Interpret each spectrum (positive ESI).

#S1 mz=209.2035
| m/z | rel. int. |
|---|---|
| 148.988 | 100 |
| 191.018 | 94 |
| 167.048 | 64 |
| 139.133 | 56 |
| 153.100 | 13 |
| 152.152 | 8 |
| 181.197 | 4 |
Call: Ion formula probably C13H25N2+. This scan alone may not settle the call. Much of the strong signal is not assigned to this ion. Retention 1912 s.

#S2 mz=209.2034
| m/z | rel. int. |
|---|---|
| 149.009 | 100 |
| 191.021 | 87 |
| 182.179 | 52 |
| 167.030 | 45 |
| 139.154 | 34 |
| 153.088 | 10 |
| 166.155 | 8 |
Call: Ion formula probably C13H25N2+. This scan alone may not settle the call. Much of the strong signal is not assigned to this ion. Retention 1878 s.

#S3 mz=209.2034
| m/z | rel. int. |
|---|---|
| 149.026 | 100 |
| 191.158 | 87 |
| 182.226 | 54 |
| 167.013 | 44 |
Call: Ion formula probably C13H25N2+. This scan alone may not settle the call. Much of the strong signal is not assigned to this ion. Retention 1900 s.

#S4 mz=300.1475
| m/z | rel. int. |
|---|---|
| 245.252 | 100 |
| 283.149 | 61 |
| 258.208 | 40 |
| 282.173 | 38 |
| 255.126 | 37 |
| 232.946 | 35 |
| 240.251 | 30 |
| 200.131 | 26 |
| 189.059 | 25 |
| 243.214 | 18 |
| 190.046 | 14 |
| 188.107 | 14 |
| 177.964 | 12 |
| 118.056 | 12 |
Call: Mass differences fit CH3NO to 255.126. No confident formula. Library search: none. Retention 1891 s.

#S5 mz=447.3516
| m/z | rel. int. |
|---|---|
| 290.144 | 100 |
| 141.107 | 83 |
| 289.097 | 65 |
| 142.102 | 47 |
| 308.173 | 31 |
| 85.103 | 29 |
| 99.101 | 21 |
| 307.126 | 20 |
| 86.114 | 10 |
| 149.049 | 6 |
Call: Ion formula probably C28H47O4+. This scan alone may not settle the call. Much of the strong signal is not assigned to this ion. Retention 1895 s.

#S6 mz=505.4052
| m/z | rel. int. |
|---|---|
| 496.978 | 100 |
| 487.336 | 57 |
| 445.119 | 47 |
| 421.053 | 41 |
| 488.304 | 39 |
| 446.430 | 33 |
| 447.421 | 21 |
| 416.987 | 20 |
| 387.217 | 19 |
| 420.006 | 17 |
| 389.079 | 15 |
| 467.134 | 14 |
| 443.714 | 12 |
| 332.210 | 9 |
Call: Ion formula probably C30H53N2O4+. This scan alone may not settle the call. Much of the strong signal is not assigned to this ion. Retention 1860 s.

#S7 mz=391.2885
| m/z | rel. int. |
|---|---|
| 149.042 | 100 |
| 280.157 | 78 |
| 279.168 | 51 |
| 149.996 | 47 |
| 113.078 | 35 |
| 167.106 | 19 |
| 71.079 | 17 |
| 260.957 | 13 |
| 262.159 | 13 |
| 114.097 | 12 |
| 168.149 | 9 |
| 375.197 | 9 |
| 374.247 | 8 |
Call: Ion formula probably C24H39O4+. This scan alone may not settle the call. Much of the strong signal is not assigned to this ion. Retention 1930 s.

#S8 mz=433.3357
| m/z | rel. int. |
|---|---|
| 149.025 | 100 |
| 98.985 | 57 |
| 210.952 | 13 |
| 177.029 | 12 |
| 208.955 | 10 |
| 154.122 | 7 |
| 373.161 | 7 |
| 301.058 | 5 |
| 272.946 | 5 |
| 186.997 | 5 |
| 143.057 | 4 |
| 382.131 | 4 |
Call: Ion formula probably C27H45O4+. (p = 0.58). Retention 1886 s.
Structure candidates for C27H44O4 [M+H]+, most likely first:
2-O-decyl 1-O-nonyl benzene-1,2-dicarboxylate, CCCCCCCCCCOC(=O)c1ccccc1C(=O)OCCCCCCCCC, p=0.16
not listed, p=0.84

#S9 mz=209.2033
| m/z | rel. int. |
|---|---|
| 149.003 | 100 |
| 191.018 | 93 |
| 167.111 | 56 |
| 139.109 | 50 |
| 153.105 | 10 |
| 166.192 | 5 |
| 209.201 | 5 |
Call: Ion formula probably C13H25N2+. This scan alone may not settle the call. Much of the strong signal is not assigned to this ion. Retention 1856 s.

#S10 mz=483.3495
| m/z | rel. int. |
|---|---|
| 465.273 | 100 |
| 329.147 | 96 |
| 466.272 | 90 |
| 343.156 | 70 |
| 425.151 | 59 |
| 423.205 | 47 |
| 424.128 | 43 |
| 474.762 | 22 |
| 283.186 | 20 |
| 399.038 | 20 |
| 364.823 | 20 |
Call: Ion formula probably C29H48NaO4+. This ion alone may not settle the call. Retention 1920 s.

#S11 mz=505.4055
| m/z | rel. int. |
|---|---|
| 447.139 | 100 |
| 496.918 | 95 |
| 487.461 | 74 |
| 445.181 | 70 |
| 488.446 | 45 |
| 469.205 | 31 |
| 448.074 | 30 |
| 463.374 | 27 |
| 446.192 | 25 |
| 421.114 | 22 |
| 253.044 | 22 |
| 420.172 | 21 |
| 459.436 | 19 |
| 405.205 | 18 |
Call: Ion formula probably C30H53N2O4+. This scan alone may not settle the call. Much of the strong signal is not assigned to this ion. Retention 1926 s.

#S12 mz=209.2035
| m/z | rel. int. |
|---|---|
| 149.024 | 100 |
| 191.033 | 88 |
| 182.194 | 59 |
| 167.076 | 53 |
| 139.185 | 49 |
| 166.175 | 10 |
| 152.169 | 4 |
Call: Mass differences fit HCN to 182.194. Ion formula probably C13H25N2+. This scan alone may not settle the call. Much of the strong signal is not assigned to this ion. Retention 1933 s.

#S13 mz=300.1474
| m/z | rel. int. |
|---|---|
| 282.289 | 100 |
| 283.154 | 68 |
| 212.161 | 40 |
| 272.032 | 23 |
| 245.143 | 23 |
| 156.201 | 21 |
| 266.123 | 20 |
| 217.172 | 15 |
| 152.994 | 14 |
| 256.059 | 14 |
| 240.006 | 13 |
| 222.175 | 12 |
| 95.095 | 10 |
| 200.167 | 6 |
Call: Ion formula probably C14H23ClN3O2+. Retention 1847 s.

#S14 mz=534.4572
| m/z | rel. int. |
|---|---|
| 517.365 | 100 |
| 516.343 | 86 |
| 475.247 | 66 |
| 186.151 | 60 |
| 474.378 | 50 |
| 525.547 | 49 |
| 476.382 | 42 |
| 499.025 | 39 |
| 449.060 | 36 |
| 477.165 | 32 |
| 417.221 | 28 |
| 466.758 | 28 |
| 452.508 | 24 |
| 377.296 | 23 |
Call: Ion formula probably C33H60NO4+. This scan alone may not settle the call. Retention 1865 s.

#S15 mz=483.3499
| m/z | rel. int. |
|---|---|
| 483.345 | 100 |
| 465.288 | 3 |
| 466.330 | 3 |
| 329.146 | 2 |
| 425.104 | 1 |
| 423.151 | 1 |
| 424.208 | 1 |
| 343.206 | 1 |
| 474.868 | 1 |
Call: Ion formula probably C29H48NaO4+. This ion alone may not settle the call. Retention 1898 s.

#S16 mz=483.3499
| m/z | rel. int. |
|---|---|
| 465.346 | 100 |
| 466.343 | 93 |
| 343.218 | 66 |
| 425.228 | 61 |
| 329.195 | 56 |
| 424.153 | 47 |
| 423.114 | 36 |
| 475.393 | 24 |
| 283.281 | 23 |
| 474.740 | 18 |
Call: Ion formula probably C29H48NaO4+. This ion alone may not settle the call. Retention 1987 s.

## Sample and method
Mass spectrometer: LTQ Velos ETD
Method: lipidomics LC-MS/MS positive mode
Run type: blank
Title: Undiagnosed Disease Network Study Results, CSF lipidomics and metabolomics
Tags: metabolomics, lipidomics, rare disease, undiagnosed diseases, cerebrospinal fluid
